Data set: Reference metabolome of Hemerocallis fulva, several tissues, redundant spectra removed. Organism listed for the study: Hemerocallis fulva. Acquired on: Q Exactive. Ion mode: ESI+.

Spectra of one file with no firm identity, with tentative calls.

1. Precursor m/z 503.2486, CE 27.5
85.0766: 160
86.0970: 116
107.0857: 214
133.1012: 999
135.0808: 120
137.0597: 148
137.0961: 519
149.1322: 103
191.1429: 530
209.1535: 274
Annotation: Low-mass fragments fit 149.1322 C11H17+, 137.0961 C9H13O+, 137.0597 C8H9O2+, 135.0808 C9H11O+, 133.1012 C10H13+, 107.0857 C8H11+, 86.0970 C5H12N+. No confident formula. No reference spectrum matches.

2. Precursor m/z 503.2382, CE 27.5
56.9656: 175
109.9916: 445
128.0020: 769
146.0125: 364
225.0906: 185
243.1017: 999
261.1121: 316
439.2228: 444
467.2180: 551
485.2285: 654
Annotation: Mass differences fit H2O to 485.2285, 2 H2O to 467.2180, CH2O2 + H2O to 439.2228. No confident formula. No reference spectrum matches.

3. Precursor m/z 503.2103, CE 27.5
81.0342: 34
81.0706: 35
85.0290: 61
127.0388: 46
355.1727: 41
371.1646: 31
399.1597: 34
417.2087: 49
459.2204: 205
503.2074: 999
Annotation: Mass differences fit CO2 to 459.2204. Low-mass fragments fit 127.0388 C6H7O3+. No confident formula. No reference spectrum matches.

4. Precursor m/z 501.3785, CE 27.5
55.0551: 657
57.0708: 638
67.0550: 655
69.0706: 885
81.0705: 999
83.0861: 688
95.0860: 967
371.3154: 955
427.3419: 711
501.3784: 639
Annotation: Low-mass fragments fit 95.0860 C7H11+. No confident formula. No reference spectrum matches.

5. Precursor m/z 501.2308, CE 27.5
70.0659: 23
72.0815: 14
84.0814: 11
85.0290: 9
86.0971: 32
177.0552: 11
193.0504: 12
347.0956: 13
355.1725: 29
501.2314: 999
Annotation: Mass differences fit C6H10O4 to 355.1725. No confident formula. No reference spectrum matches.

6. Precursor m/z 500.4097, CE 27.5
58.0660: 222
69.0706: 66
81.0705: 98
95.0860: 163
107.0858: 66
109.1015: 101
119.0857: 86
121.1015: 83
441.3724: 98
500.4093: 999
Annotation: Ion C32H54NO3+, likely [M+H]+ of C32H53NO3; structure open.
Peak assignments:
58.0660 C3H8N+
69.0706 C5H9+
81.0705 C6H9+
95.0860 C7H11+
107.0858 C8H11+
109.1015 C8H13+
119.0857 C9H11+
121.1015 C9H13+
441.3724 C30H49O2+
500.4093 precursor

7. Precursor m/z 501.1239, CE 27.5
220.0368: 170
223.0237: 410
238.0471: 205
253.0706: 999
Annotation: Tentative composition C21H25O14+.
Peak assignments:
220.0368 C11H8O5+•
223.0237 C10H7O6+
238.0471 C11H10O6+•
253.0706 C12H13O6+

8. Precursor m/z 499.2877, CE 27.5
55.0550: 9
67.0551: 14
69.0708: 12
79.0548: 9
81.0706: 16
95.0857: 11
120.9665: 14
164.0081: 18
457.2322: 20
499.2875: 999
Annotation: Low-mass fragments fit 95.0857 C7H11+. No confident formula. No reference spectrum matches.

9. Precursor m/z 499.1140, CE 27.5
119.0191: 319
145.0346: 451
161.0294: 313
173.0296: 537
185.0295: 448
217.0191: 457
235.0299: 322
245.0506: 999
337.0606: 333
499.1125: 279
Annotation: Mass differences fit C6H10O5 to 337.0606. No confident formula. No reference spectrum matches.

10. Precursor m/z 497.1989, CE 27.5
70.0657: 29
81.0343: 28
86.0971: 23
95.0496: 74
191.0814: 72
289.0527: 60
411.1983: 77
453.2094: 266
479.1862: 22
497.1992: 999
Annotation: Mass differences fit CO2 to 453.2094, C3H2O3 to 411.1983. Low-mass fragments fit 95.0496 C6H7O+. No confident formula. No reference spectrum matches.

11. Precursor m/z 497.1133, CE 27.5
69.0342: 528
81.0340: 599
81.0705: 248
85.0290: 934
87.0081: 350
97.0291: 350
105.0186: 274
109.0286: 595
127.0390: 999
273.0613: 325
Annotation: Tentative composition C18H25O16+.
Peak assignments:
69.0342 C4H5O+
81.0340 C5H5O+
81.0705 C6H9+
85.0290 C4H5O2+
87.0081 C3H3O3+
97.0291 C5H5O2+
105.0186 C3H5O4+
109.0286 C6H5O2+
127.0390 C6H7O3+
273.0613 C11H13O8+

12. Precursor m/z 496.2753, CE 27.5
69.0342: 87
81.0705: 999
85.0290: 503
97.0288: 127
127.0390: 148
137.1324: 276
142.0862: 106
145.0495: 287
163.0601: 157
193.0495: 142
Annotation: [M+NH4]+ of C22H38O11; a weak lead is Jasminoside N, CC(C)=CCCC(C)=CCOC1OC(COC2OC(CO)C(O)C(O)C2O)C(O)C(O)C1O or something close to it.
Ranked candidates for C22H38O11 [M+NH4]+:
Jasminoside N, CC(C)=CCCC(C)=CCOC1OC(COC2OC(CO)C(O)C(O)C2O)C(O)C(O)C1O: 0.12
C=CC(C)(CCC=C(C)C)OC1OC(CO)C(OC2OC(CO)C(O)C(O)C2O)C(O)C1O: 0.09
CC(C)=CCCC(C)=CCOC1OC(CO)C(OC2OC(CO)C(O)C(O)C2O)C(O)C1O: 0.06
C=CC(C)(CCC=C(C)C)OC1OC(COC2OC(CO)C(O)C(O)C2O)C(O)C(O)C1O (in silico): 0.03
something else: 0.70
Peak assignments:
69.0342 C4H5O+
81.0705 C6H9+
85.0290 C4H5O2+
97.0288 C5H5O2+
127.0390 C6H7O3+
137.1324 C10H17+
145.0495 C6H9O4+
163.0601 C6H11O5+
193.0495 C10H9O4+

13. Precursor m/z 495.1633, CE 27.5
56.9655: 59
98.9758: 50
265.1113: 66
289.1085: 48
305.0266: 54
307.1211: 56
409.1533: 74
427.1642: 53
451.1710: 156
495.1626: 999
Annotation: No confident formula. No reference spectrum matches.

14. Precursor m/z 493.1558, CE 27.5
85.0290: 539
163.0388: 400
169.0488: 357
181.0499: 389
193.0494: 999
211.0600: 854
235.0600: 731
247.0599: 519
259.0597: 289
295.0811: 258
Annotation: No confident formula. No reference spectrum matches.

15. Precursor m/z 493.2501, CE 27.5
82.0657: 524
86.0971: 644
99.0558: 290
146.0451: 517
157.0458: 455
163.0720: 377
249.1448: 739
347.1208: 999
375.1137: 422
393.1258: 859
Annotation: Low-mass fragments fit 146.0451 C5H8NO4+, 99.0558 C4H7N2O+, 82.0657 C5H8N+. No confident formula. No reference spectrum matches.

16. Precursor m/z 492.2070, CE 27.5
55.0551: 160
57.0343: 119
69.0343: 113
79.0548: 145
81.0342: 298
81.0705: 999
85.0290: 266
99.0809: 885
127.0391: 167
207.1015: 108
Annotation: Tentative composition C21H34NO12+.
Peak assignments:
55.0551 C4H7+
57.0343 C3H5O+
69.0343 C4H5O+
79.0548 C6H7+
81.0342 C5H5O+
81.0705 C6H9+
85.0290 C4H5O2+
99.0809 C6H11O+
127.0391 C6H7O3+
207.1015 C12H15O3+

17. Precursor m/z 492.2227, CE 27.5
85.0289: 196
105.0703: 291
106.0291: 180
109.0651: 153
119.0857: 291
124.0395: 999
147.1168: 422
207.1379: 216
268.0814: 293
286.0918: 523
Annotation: Tentative composition C25H34NO9+.
Peak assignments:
85.0289 C4H5O2+
105.0703 C8H9+
106.0291 C6H4NO+
109.0651 C7H9O+
119.0857 C9H11+
124.0395 C6H6NO2+
147.1168 C11H15+
207.1379 C13H19O2+
268.0814 C12H14NO6+
286.0918 C12H16NO7+

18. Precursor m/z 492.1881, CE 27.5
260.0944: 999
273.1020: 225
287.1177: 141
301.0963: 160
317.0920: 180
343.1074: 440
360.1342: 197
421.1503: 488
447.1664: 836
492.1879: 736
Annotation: Mass differences fit CH3NO to 447.1664. No confident formula. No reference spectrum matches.

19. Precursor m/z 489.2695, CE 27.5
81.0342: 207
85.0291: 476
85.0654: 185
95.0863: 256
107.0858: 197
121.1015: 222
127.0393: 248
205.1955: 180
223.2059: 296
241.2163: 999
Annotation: Tentative composition C24H41O10+.
Peak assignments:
81.0342 C5H5O+
85.0291 C4H5O2+
85.0654 C5H9O+
95.0863 C7H11+
107.0858 C8H11+
121.1015 C9H13+
127.0393 C6H7O3+
205.1955 C15H25+
223.2059 C15H27O+
241.2163 C15H29O2+

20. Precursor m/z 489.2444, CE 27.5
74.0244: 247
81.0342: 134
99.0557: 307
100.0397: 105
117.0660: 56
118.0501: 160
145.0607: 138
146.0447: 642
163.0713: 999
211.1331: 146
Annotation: Tentative formulas, best first: C22H37N2O10+ (score 0.53, explains 72%). If C22H37N2O10+: peaks explained: 211.1331 C12H19O3+, 163.0713 C5H11N2O4+, 146.0447 C5H8NO4+, 145.0607 C5H9N2O3+, 118.0501 C4H8NO3+, 117.0660 C4H9N2O2+, 100.0397 C4H6NO2+, 99.0557 C4H7N2O+, 81.0342 C5H5O+, 74.0244 C2H4NO2+. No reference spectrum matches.

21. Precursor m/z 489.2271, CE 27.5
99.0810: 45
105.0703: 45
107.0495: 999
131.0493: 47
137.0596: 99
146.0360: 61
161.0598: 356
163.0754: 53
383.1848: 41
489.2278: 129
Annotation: Ion C30H33O6+, likely [M+H]+ of C30H32O6; structure open.
Peak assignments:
99.0810 C6H11O+
105.0703 C8H9+
107.0495 C7H7O+
131.0493 C9H7O+
137.0596 C8H9O2+
161.0598 C10H9O2+
163.0754 C10H11O2+
383.1848 C23H27O5+
489.2278 precursor

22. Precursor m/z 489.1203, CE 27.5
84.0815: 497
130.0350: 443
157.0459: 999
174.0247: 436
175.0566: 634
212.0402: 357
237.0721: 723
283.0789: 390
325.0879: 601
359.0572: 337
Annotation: No confident formula. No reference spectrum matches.

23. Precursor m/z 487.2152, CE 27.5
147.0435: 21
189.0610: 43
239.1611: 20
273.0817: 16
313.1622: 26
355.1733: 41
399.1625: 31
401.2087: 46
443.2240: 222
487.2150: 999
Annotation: Ion C21H36NaO11+, likely [M+Na]+ of C21H36O11; structure open.

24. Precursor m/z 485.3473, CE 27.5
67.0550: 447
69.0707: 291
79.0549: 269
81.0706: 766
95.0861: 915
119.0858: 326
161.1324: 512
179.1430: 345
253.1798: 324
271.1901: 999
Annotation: Ion C27H49O7+, likely [M+H]+ of C27H48O7; structure open. Class: Glycerolipids.
Peak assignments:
67.0550 C5H7+
69.0707 C5H9+
79.0549 C6H7+
81.0706 C6H9+
95.0861 C7H11+
119.0858 C9H11+
161.1324 C12H17+
179.1430 C12H19O+
253.1798 C15H25O3+
271.1901 C15H27O4+

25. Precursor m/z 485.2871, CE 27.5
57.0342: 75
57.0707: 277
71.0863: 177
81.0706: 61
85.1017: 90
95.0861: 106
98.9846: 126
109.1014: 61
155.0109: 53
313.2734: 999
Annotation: Tentatively the lipid LPG 16:0 (C22H45O9P, [M+H]+).
Peak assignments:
57.0342 C3H5O+
57.0707 C4H9+
71.0863 C5H11+
81.0706 C6H9+
85.1017 C6H13+
95.0861 C7H11+
98.9846 H4O4P+
109.1014 C8H13+
155.0109 C3H8O5P+
313.2734 C19H37O3+

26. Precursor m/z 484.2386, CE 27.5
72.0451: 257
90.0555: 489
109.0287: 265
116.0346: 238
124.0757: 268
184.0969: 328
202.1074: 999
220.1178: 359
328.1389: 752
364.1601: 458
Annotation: Ion C20H38NO12+, likely [M+H]+ of C20H37NO12; structure open.
Peak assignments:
72.0451 C3H6NO+
90.0555 C3H8NO2+
109.0287 C6H5O2+
116.0346 C4H6NO3+
124.0757 C7H10NO+
184.0969 C9H14NO3+
202.1074 C9H16NO4+
220.1178 C9H18NO5+
364.1601 C15H26NO9+

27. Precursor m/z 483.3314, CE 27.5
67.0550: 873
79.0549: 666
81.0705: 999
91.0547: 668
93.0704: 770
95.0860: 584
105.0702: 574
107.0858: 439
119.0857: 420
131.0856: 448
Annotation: Tentative composition C27H47O7+.
Peak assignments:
67.0550 C5H7+
79.0549 C6H7+
81.0705 C6H9+
91.0547 C7H7+
93.0704 C7H9+
95.0860 C7H11+
105.0702 C8H9+
107.0858 C8H11+
119.0857 C9H11+
131.0856 C10H11+

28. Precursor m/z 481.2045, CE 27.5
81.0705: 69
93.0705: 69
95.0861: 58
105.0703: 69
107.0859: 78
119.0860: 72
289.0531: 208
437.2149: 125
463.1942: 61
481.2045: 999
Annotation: Mass differences fit H2O to 463.1942, CO2 to 437.2149. Low-mass fragments fit 119.0860 C9H11+, 107.0859 C8H11+, 105.0703 C8H9+, 95.0861 C7H11+. No confident formula. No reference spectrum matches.

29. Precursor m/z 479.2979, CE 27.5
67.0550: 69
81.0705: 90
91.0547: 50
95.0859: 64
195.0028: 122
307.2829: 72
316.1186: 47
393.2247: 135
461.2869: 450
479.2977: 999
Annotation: Tentative composition C25H44NaO7+. This spectrum alone may not be enough to confirm it.
Peak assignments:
67.0550 C5H7+
81.0705 C6H9+
91.0547 C7H7+
95.0859 C7H11+
393.2247 C20H34NaO6+
461.2869 C25H42NaO6+
479.2977 precursor

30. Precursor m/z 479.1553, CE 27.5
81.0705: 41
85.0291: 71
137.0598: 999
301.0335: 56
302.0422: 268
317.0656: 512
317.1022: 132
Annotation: Tentative composition C23H27O11+.
Peak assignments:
81.0705 C6H9+
85.0291 C4H5O2+
137.0598 C8H9O2+
301.0335 C15H9O7+
302.0422 C15H10O7+•
317.0656 C16H13O7+
317.1022 C17H17O6+

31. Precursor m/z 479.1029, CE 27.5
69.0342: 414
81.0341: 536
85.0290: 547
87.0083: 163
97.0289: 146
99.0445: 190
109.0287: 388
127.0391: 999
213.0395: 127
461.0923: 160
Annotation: Ion C18H23O15+, likely [M+H]+ of C18H22O15; structure open.
Peak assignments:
69.0342 C4H5O+
81.0341 C5H5O+
85.0290 C4H5O2+
87.0083 C3H3O3+
97.0289 C5H5O2+
99.0445 C5H7O2+
109.0287 C6H5O2+
127.0391 C6H7O3+
213.0395 C9H9O6+
461.0923 C18H21O14+

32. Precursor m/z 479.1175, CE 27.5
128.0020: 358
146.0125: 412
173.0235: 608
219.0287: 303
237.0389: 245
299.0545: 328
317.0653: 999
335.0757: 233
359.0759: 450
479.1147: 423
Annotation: Mass differences fit C6H10O5 to 317.0653, C6H12O6 to 299.0545. No confident formula. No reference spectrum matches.

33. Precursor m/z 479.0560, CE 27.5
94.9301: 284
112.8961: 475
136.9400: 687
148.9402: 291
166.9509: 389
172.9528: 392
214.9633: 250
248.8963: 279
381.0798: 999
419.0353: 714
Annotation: Reads as inorganic or metal-containing ion.

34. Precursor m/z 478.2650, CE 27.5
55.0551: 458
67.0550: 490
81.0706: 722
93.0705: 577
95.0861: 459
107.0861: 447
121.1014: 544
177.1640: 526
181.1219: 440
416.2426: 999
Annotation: Low-mass fragments fit 121.1014 C9H13+, 107.0861 C8H11+. No confident formula. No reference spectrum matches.
